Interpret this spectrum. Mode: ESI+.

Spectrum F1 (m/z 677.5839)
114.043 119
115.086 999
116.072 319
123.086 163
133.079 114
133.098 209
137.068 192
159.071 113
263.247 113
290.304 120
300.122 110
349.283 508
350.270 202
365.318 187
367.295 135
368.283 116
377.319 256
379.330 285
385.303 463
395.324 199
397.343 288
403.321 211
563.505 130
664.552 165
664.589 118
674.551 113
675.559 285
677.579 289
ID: Low-mass fragments fit 115.086 C5H11N2O+. tR 12.0 min.

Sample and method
Acquired on: maXis
Study design: Fungus garden extracts from Trachymyrmex septentrionalis ant colonies were profiled by LC-MS/MS to test an ion identity networking workflow. The design is observational across colonies, with methanol blanks and a standard mix.
Run type: blank
Method: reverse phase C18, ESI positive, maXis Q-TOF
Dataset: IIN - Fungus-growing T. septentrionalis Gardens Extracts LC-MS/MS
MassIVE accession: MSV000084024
